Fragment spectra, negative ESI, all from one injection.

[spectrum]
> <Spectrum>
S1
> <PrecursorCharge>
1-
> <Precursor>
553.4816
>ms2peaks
mz[150.860]=9
mz[271.227]=41 C16H31O3-
mz[281.247]=11 C18H33O2-
mz[299.258]=59 C18H35O3-
mz[344.920]=10
mz[371.704]=12
mz[397.976]=11
mz[434.470]=12
mz[553.482]=100 C34H65O5- (precursor)
Interpretation: [M-H]- of C34H66O5; a weak lead is 11-(11-hydroxyhexadecanoyloxy)octadecanoic acid, CCCCCCCC(CCCCCCCCCC(=O)O)OC(=O)CCCCCCCCCC(O)CCCCC or something close to it. (p = 0.63). It comes off at 3.7 min. Energy setting: 35.
Ranked candidates for C34H66O5 [M-H]-: 63% 11-(11-hydroxyhexadecanoyloxy)octadecanoic acid, CCCCCCCC(CCCCCCCCCC(=O)O)OC(=O)CCCCCCCCCC(O)CCCCC; 37% not listed

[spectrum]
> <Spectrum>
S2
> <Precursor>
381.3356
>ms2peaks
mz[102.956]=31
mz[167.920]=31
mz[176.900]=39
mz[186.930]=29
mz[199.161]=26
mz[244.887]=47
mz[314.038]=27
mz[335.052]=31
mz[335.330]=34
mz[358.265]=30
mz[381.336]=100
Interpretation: Composition C24H45O3-; not identified further. Another ion of the same compound would help confirm this. Some main peaks are unassigned, so the spectrum may be mixed. It comes off at 3.7 min. Energy setting: 35.

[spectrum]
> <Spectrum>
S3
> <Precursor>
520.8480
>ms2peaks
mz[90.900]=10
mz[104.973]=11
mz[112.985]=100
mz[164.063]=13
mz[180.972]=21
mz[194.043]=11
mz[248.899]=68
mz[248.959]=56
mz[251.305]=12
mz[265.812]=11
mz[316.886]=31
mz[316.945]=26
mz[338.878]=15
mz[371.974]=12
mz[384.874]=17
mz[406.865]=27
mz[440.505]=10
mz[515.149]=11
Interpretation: Likely inorganic or metal-containing ion. (p = 0.80) The spectrum may be mixed. It comes off at 3.7 min. Energy setting: 35.

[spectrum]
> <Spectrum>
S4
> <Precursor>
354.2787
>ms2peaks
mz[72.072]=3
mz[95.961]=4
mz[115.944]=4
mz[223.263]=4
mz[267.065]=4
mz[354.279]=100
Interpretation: Composition C24H36NO-; not identified further. A better scan would help confirm this. It comes off at 3.7 min. Energy setting: 35.

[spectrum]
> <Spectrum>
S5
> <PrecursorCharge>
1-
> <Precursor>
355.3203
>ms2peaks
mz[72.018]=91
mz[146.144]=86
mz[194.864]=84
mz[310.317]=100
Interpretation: Best ion formula, uncertain: C22H43O3-. A better scan would help confirm this. Some main peaks are unassigned, so the spectrum may be mixed. It comes off at 3.7 min. Energy setting: 35.

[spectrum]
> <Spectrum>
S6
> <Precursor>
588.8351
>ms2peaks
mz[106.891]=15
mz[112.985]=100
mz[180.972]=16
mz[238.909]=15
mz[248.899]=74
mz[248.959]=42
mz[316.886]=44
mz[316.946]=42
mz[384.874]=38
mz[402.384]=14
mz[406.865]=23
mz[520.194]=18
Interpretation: Likely inorganic or metal-containing ion. (p = 0.80) The spectrum may be mixed. It comes off at 3.7 min. Energy setting: 35.

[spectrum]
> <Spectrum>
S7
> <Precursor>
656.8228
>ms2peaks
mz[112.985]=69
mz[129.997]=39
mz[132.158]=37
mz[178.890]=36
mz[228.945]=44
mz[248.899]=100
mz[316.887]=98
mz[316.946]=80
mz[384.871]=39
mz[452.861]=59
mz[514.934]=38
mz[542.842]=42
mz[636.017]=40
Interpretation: Likely inorganic or metal-containing ion. (p = 0.65) The spectrum may be mixed. It comes off at 3.7 min. Energy setting: 35.

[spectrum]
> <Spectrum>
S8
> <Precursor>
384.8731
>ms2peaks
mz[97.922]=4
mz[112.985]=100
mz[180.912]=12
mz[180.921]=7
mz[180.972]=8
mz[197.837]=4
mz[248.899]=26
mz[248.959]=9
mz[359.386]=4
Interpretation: Likely inorganic or metal-containing ion. (p = 0.80) The spectrum may be mixed. It comes off at 3.7 min. Energy setting: 35.

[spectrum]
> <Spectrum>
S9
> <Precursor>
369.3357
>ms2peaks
mz[62.900]=4
mz[86.105]=4
mz[120.877]=4
mz[164.926]=9
mz[174.956]=5
mz[254.924]=6
mz[297.344]=4
mz[323.330]=46 C22H43O- (CH2O2 lost)
mz[325.094]=6
mz[369.336]=100 C23H45O3- (precursor)
Interpretation: Best ion formula, uncertain: C23H45O3-. (p = 0.72) The spectrum may be mixed. It comes off at 3.8 min. Energy setting: 35.

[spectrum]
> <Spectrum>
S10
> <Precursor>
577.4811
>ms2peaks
mz[118.995]=7
mz[130.070]=7
mz[159.809]=8
mz[160.980]=8
mz[174.955]=11
mz[277.217]=16 C18H29O2-
mz[281.247]=10 C18H33O2-
mz[295.226]=34 C18H31O3-
mz[299.259]=14 C18H35O3-
mz[304.914]=10
mz[546.269]=9
mz[577.482]=100 C36H65O5- (precursor)
Interpretation: Best ion formula, uncertain: C36H65O5-. (p = 0.59). It comes off at 3.8 min. Energy setting: 35.

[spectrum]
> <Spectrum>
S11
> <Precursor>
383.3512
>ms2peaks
mz[84.009]=6
mz[151.953]=5
mz[162.851]=4
mz[337.347]=48 C23H45O- (CH2O2 lost)
mz[383.352]=100 C24H47O3- (precursor)
Interpretation: Best ion formula, uncertain: C24H47O3-. Class: Fatty Acyls. (p = 0.89). It comes off at 3.8 min. Energy setting: 35.

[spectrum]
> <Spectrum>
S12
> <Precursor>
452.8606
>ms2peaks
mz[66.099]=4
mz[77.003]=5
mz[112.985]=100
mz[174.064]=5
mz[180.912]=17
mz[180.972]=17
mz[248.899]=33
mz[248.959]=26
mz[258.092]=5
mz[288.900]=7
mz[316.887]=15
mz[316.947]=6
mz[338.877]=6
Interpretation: Likely inorganic or metal-containing ion. (p = 0.80) The spectrum may be mixed. It comes off at 3.8 min. Energy setting: 35.

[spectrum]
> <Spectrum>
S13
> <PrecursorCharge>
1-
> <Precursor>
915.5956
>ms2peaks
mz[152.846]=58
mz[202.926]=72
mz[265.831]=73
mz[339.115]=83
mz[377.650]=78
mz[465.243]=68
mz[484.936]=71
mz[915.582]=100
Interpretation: Best ion formula, uncertain: C56H83O10-. Another ion of the same compound would help confirm this. Some main peaks are unassigned, so the spectrum may be mixed. It comes off at 3.8 min. Energy setting: 35.

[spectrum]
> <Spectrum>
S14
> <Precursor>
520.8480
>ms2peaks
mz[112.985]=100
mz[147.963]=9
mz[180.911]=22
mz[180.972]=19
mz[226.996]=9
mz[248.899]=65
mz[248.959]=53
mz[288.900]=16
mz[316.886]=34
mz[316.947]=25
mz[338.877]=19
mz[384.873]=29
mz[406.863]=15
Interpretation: Likely inorganic or metal-containing ion. (p = 0.80) The spectrum may be mixed. It comes off at 3.8 min. Energy setting: 35.

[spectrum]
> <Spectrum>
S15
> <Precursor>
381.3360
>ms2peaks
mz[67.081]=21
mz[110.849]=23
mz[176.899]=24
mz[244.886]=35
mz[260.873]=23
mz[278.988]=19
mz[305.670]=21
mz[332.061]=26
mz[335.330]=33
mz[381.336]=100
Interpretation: Composition C24H45O3-; not identified further. Another ion of the same compound would help confirm this. Some main peaks are unassigned, so the spectrum may be mixed. The spectrum may be mixed. It comes off at 3.8 min. Energy setting: 35.

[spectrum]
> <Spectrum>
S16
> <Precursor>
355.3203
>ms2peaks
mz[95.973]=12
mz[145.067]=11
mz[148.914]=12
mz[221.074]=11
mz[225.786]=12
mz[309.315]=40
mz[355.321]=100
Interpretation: Best ion formula, uncertain: C22H43O3-. It comes off at 3.8 min. Energy setting: 35.

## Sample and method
Organism: Homo sapiens
Mass spectrometer: Obitrap ID-X Tribrid
Run details: material: tibial bone; clinical group: deceased body donor; decomposition stage: Skeletonised; time: 790 days post-mortem; method: HILIC, negative ESI, metabolomics
Project: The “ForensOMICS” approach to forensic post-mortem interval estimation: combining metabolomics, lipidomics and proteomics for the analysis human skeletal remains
